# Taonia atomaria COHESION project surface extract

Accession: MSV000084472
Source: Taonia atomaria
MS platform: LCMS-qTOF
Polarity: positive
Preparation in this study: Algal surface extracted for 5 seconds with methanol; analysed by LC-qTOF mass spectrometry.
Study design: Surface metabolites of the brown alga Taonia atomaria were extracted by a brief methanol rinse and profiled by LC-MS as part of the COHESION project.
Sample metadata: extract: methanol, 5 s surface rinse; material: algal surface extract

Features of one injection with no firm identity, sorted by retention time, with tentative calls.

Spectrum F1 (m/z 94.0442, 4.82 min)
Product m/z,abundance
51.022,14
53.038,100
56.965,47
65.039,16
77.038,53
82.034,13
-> Not annotated.

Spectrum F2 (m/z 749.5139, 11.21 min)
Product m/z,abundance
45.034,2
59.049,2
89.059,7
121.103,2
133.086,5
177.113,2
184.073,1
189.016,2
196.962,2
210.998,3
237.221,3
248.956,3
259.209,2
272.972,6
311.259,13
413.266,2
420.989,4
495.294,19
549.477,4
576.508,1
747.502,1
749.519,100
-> Fragments with one fitting formula: 89.059 C4H9O2+, 59.049 C3H7O+, 45.034 C2H5O+.

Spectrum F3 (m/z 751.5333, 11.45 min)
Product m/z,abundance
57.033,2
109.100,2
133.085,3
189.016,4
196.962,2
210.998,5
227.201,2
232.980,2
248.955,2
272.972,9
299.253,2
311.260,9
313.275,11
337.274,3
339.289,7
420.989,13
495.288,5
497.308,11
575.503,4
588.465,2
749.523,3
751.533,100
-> Fragments with one fitting formula: 109.100 C8H13+, 57.033 C3H5O+.

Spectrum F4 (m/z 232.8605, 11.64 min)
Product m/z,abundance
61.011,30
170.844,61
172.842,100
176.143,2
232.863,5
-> Likely inorganic or metal-containing ion.

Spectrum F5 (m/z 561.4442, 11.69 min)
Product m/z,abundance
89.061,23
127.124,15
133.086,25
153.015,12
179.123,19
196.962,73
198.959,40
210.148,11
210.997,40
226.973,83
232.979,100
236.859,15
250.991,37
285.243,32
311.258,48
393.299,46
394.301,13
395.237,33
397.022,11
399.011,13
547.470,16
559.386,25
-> Fragments with one fitting formula: 133.086 C6H13O3+.

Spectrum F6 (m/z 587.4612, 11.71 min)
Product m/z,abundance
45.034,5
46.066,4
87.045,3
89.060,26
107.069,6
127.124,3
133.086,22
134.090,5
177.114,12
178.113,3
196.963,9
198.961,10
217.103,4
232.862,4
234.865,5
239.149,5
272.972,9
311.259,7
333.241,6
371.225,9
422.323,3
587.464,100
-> Ion formula probably C35H64NaO5+. This spectrum alone may not be enough to confirm it.

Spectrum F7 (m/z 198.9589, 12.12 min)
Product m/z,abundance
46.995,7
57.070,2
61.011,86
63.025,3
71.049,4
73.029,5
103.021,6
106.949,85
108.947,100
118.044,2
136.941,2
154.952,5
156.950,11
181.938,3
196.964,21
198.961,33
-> Losses from the precursor: C2H2O to 156.950.

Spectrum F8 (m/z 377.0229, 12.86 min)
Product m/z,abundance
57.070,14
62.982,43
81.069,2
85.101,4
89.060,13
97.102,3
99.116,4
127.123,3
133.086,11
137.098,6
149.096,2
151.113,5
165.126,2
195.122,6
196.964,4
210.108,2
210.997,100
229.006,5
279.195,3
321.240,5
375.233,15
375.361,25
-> Fragments with one fitting formula: 89.060 C4H9O2+, 57.070 C4H9+.
